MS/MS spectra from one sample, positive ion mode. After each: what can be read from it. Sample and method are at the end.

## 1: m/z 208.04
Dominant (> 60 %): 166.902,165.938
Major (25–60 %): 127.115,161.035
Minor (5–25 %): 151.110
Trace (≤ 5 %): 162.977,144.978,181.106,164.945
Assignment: Reads as inorganic or metal-containing ion. This scan alone may not settle the call. (p = 0.78). Eluted at 1162 s.

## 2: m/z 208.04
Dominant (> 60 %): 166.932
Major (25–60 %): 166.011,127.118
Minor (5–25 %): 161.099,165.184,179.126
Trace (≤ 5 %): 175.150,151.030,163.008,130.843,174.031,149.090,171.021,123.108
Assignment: Reads as inorganic or metal-containing ion. This scan alone may not settle the call. (p = 0.74). Eluted at 1158 s.

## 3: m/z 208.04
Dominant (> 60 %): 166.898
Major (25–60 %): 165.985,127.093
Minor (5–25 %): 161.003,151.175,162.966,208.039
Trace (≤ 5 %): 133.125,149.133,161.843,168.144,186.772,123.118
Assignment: Reads as inorganic or metal-containing ion. (p = 0.80). Eluted at 1154 s.

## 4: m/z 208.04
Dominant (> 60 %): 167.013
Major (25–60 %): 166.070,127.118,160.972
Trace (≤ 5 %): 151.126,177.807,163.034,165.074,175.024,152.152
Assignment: Reads as inorganic or metal-containing ion. This scan alone may not settle the call. (p = 0.78). Eluted at 1156 s.

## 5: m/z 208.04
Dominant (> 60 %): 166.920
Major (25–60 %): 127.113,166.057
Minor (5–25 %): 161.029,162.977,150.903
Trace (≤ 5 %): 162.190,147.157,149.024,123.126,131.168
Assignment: Reads as inorganic or metal-containing ion. This scan alone may not settle the call. (p = 0.77). Eluted at 1155 s.

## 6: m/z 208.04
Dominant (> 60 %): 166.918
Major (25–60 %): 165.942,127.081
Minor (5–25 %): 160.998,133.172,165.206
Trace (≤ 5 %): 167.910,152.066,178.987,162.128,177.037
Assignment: Reads as inorganic or metal-containing ion. This scan alone may not settle the call. (p = 0.76). Eluted at 1160 s.

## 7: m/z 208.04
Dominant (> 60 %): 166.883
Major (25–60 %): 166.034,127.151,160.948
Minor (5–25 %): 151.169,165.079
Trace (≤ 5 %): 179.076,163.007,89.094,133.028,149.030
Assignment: Reads as inorganic or metal-containing ion. This scan alone may not settle the call. (p = 0.74). Eluted at 1159 s.

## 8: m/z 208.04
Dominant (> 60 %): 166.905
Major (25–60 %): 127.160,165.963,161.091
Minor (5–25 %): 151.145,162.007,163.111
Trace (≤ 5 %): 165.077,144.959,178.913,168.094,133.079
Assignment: Reads as inorganic or metal-containing ion. This scan alone may not settle the call. (p = 0.76). Eluted at 1161 s.

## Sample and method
Source: Thalassiosira pseudonana
Acquired on: Thermo Scientific LTQ FT Ultra
Study design: The study characterizes dissolved organic matter produced by the diatom Thalassiosira pseudonana using untargeted metabolomics. It profiles both intracellular (endo) and extracellular (exo) metabolites.
Sample metadata: method: reverse phase LC, LTQ FT Ultra, ESI positive; extract: 90:10 water:acetonitrile
Title: MetaboLights MTBLS144 - GNPS Dissolved organic matter produced by Thalassiosira pseudonana
MassIVE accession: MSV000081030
